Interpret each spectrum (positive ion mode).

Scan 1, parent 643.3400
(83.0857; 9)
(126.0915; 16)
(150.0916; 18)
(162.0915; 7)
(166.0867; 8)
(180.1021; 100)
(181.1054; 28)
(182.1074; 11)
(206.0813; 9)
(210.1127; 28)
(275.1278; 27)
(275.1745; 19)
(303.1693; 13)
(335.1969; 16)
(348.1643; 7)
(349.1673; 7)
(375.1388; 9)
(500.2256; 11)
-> By mass alone: 83.0857 C6H11+. No confident formula. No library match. It comes off at 229 s.

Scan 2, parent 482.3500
(81.0701; 33) <C6H9+>
(95.0857; 48) <C7H11+>
(107.0856; 43) <C8H11+>
(109.1013; 43) <C8H13+>
(119.0857; 30) <C9H11+>
(121.1012; 37) <C9H13+>
(133.1012; 35) <C10H13+>
(145.1012; 33) <C11H13+>
(147.1171; 32) <C11H15+>
(157.1018; 35) <C12H13+>
(159.1170; 46) <C12H15+>
(251.1805; 32) <C19H23+>
(299.2363; 53)
(393.2789; 95) <C27H37O2+ (H11NO4 lost)>
(394.2822; 30)
(411.2892; 100) <C27H39O3+ (H9NO3 lost)>
(412.2932; 29)
(429.3001; 74) <C27H41O4+ (2 H2O + NH3 lost)>
-> Ion C27H48NO6+, likely [M+NH4]+ of C27H44O6; structure open. A better scan would help confirm this. It comes off at 225 s.

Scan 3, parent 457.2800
(69.0703; 7) <C5H9+>
(81.0702; 15) <C6H9+>
(93.0700; 9) <C7H9+>
(95.0857; 13) <C7H11+>
(107.0856; 12) <C8H11+>
(109.1012; 13) <C8H13+>
(119.0855; 8) <C9H11+>
(121.1014; 12) <C9H13+>
(123.0917; 19) <C7H11N2+>
(133.1011; 7) <C10H13+>
(135.1169; 8) <C10H15+>
(145.1013; 9) <C11H13+>
(147.1170; 7) <C11H15+>
(149.0965; 9) <C10H13O+>
(159.1171; 9) <C12H15+>
(165.1025; 95) <C9H13N2O+>
(180.1021; 100) <C10H14NO2+>
(181.1051; 10)
-> Ion formula probably C25H37N4O4+. It comes off at 226 s.

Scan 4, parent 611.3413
(108.0808; 15) <C7H10N+>
(126.0914; 6) <C7H12NO+>
(150.0916; 36) <C9H12NO+>
(151.0950; 3)
(166.0865; 2)
(168.1021; 100) <C9H14NO2+>
(169.1056; 8)
(180.1021; 30) <C10H14NO2+>
(181.1059; 3)
(194.0814; 3)
(233.1652; 3)
(275.1753; 19) <C16H23N2O2+>
(276.1787; 3)
(293.1857; 48) <C16H25N2O3+>
(294.1889; 9)
(303.1695; 3)
(319.1652; 5) <C17H23N2O4+>
-> Ion formula probably C33H47N4O7+. Likely class: Tetrapyrroles and derivatives. It comes off at 232 s.

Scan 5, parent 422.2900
(81.0701; 20) <C6H9+>
(95.0856; 26) <C7H11+>
(107.0856; 20) <C8H11+>
(109.1013; 17) <C8H13+>
(119.0855; 14) <C9H11+>
(133.1012; 14) <C10H13+>
(145.1014; 18) <C11H13+>
(147.1172; 14) <C11H15+>
(159.1173; 17) <C12H15+>
(225.1639; 23) <C17H21+>
(333.2210; 24) <C24H29O+ (H11NO4 lost)>
(351.2324; 71) <C24H31O2+ (H9NO3 lost)>
(352.2354; 15)
(369.2429; 100) <C24H33O3+ (2 H2O + NH3 lost)>
(370.2463; 19)
(387.2535; 71) <C24H35O4+ (H2O + NH3 lost)>
(388.2573; 20)
(405.2654; 24) <C24H37O5+ (NH3 lost)>
-> [M+NH4]+ of C24H36O5; a weak lead is 3a-7,12-diketo-cholanic-acid, CC(CCC(=O)O)C1CCC2C3C(=O)CC4CC(O)CCC4(C)C3CC(=O)C12C or something close to it. It comes off at 224 s.
Ranked candidates for C24H36O5 [M+NH4]+: 33% 3a-7,12-diketo-cholanic-acid, CC(CCC(=O)O)C1CCC2C3C(=O)CC4CC(O)CCC4(C)C3CC(=O)C12C; 5% 3alpha-Hydroxy-1,7-dioxo-5beta-cholan-24-oic Acid, CC(CCC(=O)O)C1CCC2C3C(=O)CC4CC(O)CC(=O)C4(C)C3CCC12C; 3% CC(CCC(=O)O)C1CCC2C3CC(=O)C4CC(=O)CCC4(C)C3CC(O)C12C; 59% something else

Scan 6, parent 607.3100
(136.1122; 3)
(148.0759; 25) <C9H10NO+>
(166.0865; 100) <C9H12NO2+>
(167.0900; 10)
(168.1021; 3)
(180.1022; 5) <C10H14NO2+>
(273.1595; 8) <C16H21N2O2+>
(291.1701; 27) <C16H23N2O3+>
(292.1734; 5)
-> Ion formula probably C33H43N4O7+. Likely class: Tetrapyrroles and derivatives. It comes off at 232 s.

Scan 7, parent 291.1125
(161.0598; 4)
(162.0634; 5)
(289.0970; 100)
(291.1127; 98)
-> Ranked ion formulas (unconfirmed): C18H15N2O2+ (score 0.89, explains 82%). The first would be C18H14N2O2 as [M+H]+. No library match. It comes off at 225 s.

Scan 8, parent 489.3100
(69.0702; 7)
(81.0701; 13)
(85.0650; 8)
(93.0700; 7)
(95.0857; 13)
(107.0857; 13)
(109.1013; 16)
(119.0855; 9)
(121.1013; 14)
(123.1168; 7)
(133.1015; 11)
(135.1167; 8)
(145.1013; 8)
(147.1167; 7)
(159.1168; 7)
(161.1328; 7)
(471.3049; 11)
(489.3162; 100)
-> By mass alone: 161.1328 C12H17+, 159.1168 C12H15+, 147.1167 C11H15+, 145.1013 C11H13+, 135.1167 C10H15+, 133.1015 C10H13+, 123.1168 C9H15+, 121.1013 C9H13+, 119.0855 C9H11+, 109.1013 C8H13+, 107.0857 C8H11+, 95.0857 C7H11+, 93.0700 C7H9+, 81.0701 C6H9+, 69.0702 C5H9+. No confident formula. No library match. It comes off at 231 s.

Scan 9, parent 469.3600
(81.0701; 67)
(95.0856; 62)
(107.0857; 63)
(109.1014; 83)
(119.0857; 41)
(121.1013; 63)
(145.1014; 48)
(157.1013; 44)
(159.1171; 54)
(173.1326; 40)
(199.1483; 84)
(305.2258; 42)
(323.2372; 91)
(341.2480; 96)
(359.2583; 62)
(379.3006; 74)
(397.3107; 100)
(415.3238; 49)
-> By mass alone: 173.1326 C13H17+, 159.1171 C12H15+, 157.1013 C12H13+, 145.1014 C11H13+, 121.1013 C9H13+, 119.0857 C9H11+, 109.1014 C8H13+, 107.0857 C8H11+, 95.0856 C7H11+, 81.0701 C6H9+. No confident formula. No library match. It comes off at 228 s.

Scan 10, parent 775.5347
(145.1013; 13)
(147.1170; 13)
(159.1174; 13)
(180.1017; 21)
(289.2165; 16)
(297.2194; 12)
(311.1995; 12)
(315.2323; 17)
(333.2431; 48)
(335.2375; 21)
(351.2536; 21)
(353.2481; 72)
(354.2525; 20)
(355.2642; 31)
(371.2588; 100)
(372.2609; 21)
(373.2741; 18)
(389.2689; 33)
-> By mass alone: 159.1174 C12H15+, 147.1170 C11H15+, 145.1013 C11H13+. No confident formula. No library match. It comes off at 223 s.

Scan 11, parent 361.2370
(95.0856; 10) <C7H11+>
(107.0857; 11) <C8H11+>
(121.1013; 16) <C9H13+>
(133.1013; 11) <C10H13+>
(135.1169; 9) <C10H15+>
(145.1013; 9) <C11H13+>
(147.1170; 14) <C11H15+>
(159.1171; 10) <C12H15+>
(175.1119; 11) <C12H15O+>
(251.1797; 11) <C19H23+>
(269.1901; 42) <C19H25O+ (C3H8O3 lost)>
(270.1935; 9)
(297.2209; 32) <C21H29O+ (CH2O2 + H2O lost)>
(298.2237; 9)
(315.2320; 10) <C21H31O2+ (CH2O2 lost)>
(325.2163; 22) <C22H29O2+ (2 H2O lost)>
(343.2274; 19) <C22H31O3+ (H2O lost)>
(361.2379; 100) <C22H33O4+ (precursor)>
-> Ion C22H33O4+, likely [M+H]+ of C22H32O4; structure open. It comes off at 223 s.
Ranked candidates for C22H32O4 [M+H]+: 9% CC(C(=O)O)C1CCC2C3CCC4CC5CCC4(C)C3(O5)C(=O)CC12C; 4% CC(C(=O)O)C1CCC2C3CCC4CC(=O)CCC4(C)C3C(=O)CC12C; 3% CC(C(=O)O)C1CCC2C3CC(=O)C4CC(=O)CCC4(C)C3CCC12C (in silico); 84% something else

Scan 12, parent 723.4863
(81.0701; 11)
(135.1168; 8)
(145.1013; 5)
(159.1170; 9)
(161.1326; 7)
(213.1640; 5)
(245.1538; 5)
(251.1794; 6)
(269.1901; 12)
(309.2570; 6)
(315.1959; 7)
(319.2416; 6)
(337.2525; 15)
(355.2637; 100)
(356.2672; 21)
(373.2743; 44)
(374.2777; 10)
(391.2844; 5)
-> By mass alone: 161.1326 C12H17+, 159.1170 C12H15+, 135.1168 C10H15+, 81.0701 C6H9+. No confident formula. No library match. It comes off at 227 s.

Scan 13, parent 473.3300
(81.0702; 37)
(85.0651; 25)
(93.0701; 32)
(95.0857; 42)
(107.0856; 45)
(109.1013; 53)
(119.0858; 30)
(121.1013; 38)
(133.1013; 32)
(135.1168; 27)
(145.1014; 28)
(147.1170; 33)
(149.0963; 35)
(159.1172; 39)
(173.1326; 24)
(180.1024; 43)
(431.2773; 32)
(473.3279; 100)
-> By mass alone: 173.1326 C13H17+, 159.1172 C12H15+, 147.1170 C11H15+, 145.1014 C11H13+, 135.1168 C10H15+, 133.1013 C10H13+, 121.1013 C9H13+, 119.0858 C9H11+, 109.1013 C8H13+, 107.0856 C8H11+, 95.0857 C7H11+, 93.0701 C7H9+, 81.0702 C6H9+. Ranked ion formulas (unconfirmed): C29H46ClN2O+ (score 0.10, explains 95%). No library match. It comes off at 232 s.

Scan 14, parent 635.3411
(148.0735; 16) <C7H11NNaO+>
(180.1021; 3)
(202.0840; 42) <C10H13NNaO2+>
(203.0881; 5)
(204.0635; 11) <C9H11NNaO3+>
(206.0791; 17) <C9H13NNaO3+>
(315.1672; 3)
(327.1679; 15)
(328.1707; 3)
(331.1630; 100)
(332.1663; 15)
(635.3439; 3) <C33H48N4NaO7+ (precursor)>
-> Ion C33H48N4NaO7+, likely [M+Na]+ of C33H48N4O7; structure open. Likely class: Tetrapyrroles and derivatives. This ion alone may not settle the call. It comes off at 227 s.

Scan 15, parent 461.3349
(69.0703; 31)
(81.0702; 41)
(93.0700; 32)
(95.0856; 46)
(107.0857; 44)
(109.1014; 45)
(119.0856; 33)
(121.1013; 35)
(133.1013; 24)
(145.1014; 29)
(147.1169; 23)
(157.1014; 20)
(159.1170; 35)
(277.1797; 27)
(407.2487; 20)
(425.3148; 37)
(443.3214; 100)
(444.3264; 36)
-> Neutral losses: 2 H2O to 425.3148. By mass alone: 159.1170 C12H15+, 157.1014 C12H13+, 147.1169 C11H15+, 145.1014 C11H13+, 133.1013 C10H13+, 121.1013 C9H13+, 119.0856 C9H11+, 109.1014 C8H13+, 107.0857 C8H11+, 95.0856 C7H11+, 93.0700 C7H9+, 81.0702 C6H9+, 69.0703 C5H9+. No confident formula. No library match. It comes off at 229 s.

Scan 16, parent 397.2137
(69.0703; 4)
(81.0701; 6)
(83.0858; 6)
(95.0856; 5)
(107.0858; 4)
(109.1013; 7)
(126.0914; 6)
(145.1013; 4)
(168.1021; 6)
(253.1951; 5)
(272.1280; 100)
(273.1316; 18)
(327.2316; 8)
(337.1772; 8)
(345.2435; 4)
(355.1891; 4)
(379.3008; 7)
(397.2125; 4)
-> By mass alone: 109.1013 C8H13+, 95.0856 C7H11+, 83.0858 C6H11+, 81.0701 C6H9+. No confident formula. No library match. It comes off at 231 s.

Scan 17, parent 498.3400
(81.0701; 51) <C6H9+>
(93.0701; 35) <C7H9+>
(95.0857; 64) <C7H11+>
(107.0857; 62) <C8H11+>
(109.1013; 59) <C8H13+>
(119.0857; 42) <C9H11+>
(121.1012; 46) <C9H13+>
(133.1014; 35) <C10H13+>
(135.1168; 36) <C10H15+>
(145.1015; 38) <C11H13+>
(147.1168; 48) <C11H15+>
(149.0964; 40) <C10H13O+>
(157.1016; 36) <C12H13+>
(159.1172; 44) <C12H15+>
(391.2610; 55)
(409.2711; 90)
(427.2800; 100)
(445.2924; 89) <C27H41O5+ (2 H2O + NH3 lost)>
-> Ion formula probably C27H48NO7+. This ion alone may not settle the call. It comes off at 230 s.

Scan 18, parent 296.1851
(99.0441; 11) <C5H7O2+>
(101.0598; 3)
(129.0699; 3)
(133.1013; 4)
(135.0805; 16) <C9H11O+>
(147.0805; 5) <C10H11O+>
(161.0963; 2)
(165.0912; 3)
(199.1118; 3)
(201.1274; 3)
(215.1434; 8) <C15H19O+ (CH7NO3 lost)>
(225.1279; 3)
(231.1381; 4)
(243.1381; 25) <C16H19O2+ (2 H2O + NH3 lost)>
(244.1415; 5)
(249.1486; 3)
(261.1485; 100) <C16H21O3+ (H2O + NH3 lost)>
(262.1518; 20)
-> Ion formula probably C16H26NO4+. It comes off at 222 s.

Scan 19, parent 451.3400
(69.0703; 36) <C5H9+>
(81.0702; 75) <C6H9+>
(93.0701; 39) <C7H9+>
(95.0856; 62) <C7H11+>
(105.0701; 41) <C8H9+>
(107.0856; 57) <C8H11+>
(109.1013; 91) <C8H13+>
(119.0857; 37) <C9H11+>
(121.1013; 45) <C9H13+>
(133.1013; 38) <C10H13+>
(145.1013; 45) <C11H13+>
(147.1169; 38) <C11H15+>
(157.1015; 37) <C12H13+>
(159.1169; 46) <C12H15+>
(379.3001; 89) <C27H39O+ (H8O4 lost)>
(397.3116; 100) <C27H41O2+ (3 H2O lost)>
(398.3141; 36)
(415.3224; 52) <C27H43O3+ (2 H2O lost)>
-> Ion C27H47O5+, likely [M+H]+ of C27H46O5; structure open. Likely class: Steroids and steroid derivatives. It comes off at 233 s.

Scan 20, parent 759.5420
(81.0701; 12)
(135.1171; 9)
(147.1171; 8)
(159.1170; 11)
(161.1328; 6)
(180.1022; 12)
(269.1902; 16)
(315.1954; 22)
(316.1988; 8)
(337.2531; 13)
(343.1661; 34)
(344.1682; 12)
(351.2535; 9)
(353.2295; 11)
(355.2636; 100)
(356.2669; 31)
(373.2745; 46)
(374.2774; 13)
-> By mass alone: 161.1328 C12H17+, 159.1170 C12H15+, 147.1171 C11H15+, 135.1171 C10H15+, 81.0701 C6H9+. No confident formula. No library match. It comes off at 226 s.

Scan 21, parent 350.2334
(81.0701; 4)
(95.0856; 5) <C7H11+>
(107.0857; 4)
(147.1171; 3)
(175.1119; 7) <C12H15O+>
(189.1275; 4) <C13H17O+>
(195.1170; 11)
(213.1277; 4)
(251.1796; 39) <C19H23+ (CH9NO4 lost)>
(252.1829; 9)
(257.1903; 4)
(269.1900; 100) <C19H25O+ (CH7NO3 lost)>
(270.1933; 23)
(279.1745; 4)
(297.1846; 11) <C20H25O2+ (2 H2O + NH3 lost)>
(313.2154; 3)
(315.1956; 60) <C20H27O3+ (H2O + NH3 lost)>
(316.1988; 14)
-> [M+NH4]+ of C20H28O4; a weak lead is CC(C)(O)c1ccc2c(c1)C(O)CC1C(C)(C(=O)O)CCCC21C or something close to it. It comes off at 227 s.
Ranked candidates for C20H28O4 [M+NH4]+: 28% CC(C)(O)c1ccc2c(c1)C(O)CC1C(C)(C(=O)O)CCCC21C; 12% CC(CO)c1ccc2c(c1)C(O)CC1C(C)(C(=O)O)CCCC21C; 5% 1beta,7beta-Dihydroxydehydroabietic acid, CC(C)c1ccc2c(c1)C(O)CC1C(C)(C(=O)O)CCC(O)C21C; 3% CC(C)(O)c1ccc2c(c1)CCC1C(C)(C(=O)O)CCC(O)C21C; 3% CC(O)(CO)c1ccc2c(c1)CCC1C(C)(C(=O)O)CCCC21C; 49% something else

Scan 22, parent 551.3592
(55.0548; 5) <C4H7+>
(83.0857; 9) <C6H11+>
(93.0701; 2)
(95.0856; 3)
(109.1016; 3)
(121.1015; 3)
(122.0966; 8) <C8H12N+>
(126.0915; 11) <C7H12NO+>
(136.1122; 6) <C9H14N+>
(166.0862; 5) <C9H12NO2+>
(180.1022; 8) <C10H14NO2+>
(299.1748; 3)
(300.1817; 16) <C18H24N2O2+•>
(301.1903; 100) <C18H25N2O2+>
(302.1938; 19)
(426.2755; 73) <C25H36N3O3+>
(427.2787; 21)
(551.3583; 71) <C32H47N4O4+ (precursor)>
-> Ion formula probably C32H47N4O4+. It comes off at 224 s.

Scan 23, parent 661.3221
(126.0916; 2)
(148.0734; 16) <C7H11NNaO+>
(180.1020; 12) <C10H14NO2+>
(190.0478; 6) <C8H9NNaO3+>
(190.0835; 5)
(192.0626; 2)
(202.0839; 69) <C10H13NNaO2+>
(203.0878; 6)
(275.1277; 7)
(315.1674; 48)
(316.1709; 9)
(327.1680; 16)
(328.1713; 2)
(357.1425; 100)
(358.1459; 17)
(367.1634; 2)
(369.1410; 9)
(661.3231; 4) <C34H46N4NaO8+ (precursor)>
-> Ion C34H46N4NaO8+, likely [M+Na]+ of C34H46N4O8; structure open. Likely class: Tetrapyrroles and derivatives. It comes off at 230 s.

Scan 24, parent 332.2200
(81.0701; 12) <C6H9+>
(95.0856; 18) <C7H11+>
(107.0856; 21) <C8H11+>
(109.1013; 14) <C8H13+>
(121.1013; 11) <C9H13+>
(133.1013; 13) <C10H13+>
(135.1169; 12) <C10H15+>
(145.1014; 10) <C11H13+>
(147.1170; 14) <C11H15+>
(149.1326; 13) <C11H17+>
(195.1172; 11)
(241.1956; 18) <C18H25+ (C2H5NO3 lost)>
(251.1796; 34) <C19H23+ (CH7NO3 lost)>
(269.1900; 100) <C19H25O+ (CH5NO2 lost)>
(270.1935; 13)
(287.2002; 39) <C19H27O2+ (CH3NO lost)>
(297.1847; 15) <C20H25O2+ (H2O + NH3 lost)>
(315.1958; 49) <C20H27O3+ (NH3 lost)>
-> Ion C20H30NO3+, likely [M+NH4]+ of C20H26O3; structure open. It comes off at 228 s.

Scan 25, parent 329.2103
(81.0702; 69) <C6H9+>
(85.0650; 74) <C5H9O+>
(93.0700; 47) <C7H9+>
(95.0856; 100) <C7H11+>
(107.0856; 65) <C8H11+>
(109.1013; 54) <C8H13+>
(116.0708; 81)
(121.1014; 47) <C9H13+>
(133.1015; 55) <C10H13+>
(135.1170; 46) <C10H15+>
(145.1013; 62) <C11H13+>
(147.1174; 55) <C11H15+>
(161.0600; 85) <C10H9O2+>
(283.2016; 45)
(289.1434; 72)
(294.2423; 73)
(311.1997; 100) <C21H27O2+ (H2O lost)>
(329.2119; 72) <C21H29O3+ (precursor)>
-> Ion formula probably C21H29O3+. It comes off at 225 s.

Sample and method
Organism or sample type: Rattus norvegicus
Instrument: Q Exactive
Sample metadata: material: feces
Title: ONR RatStudy
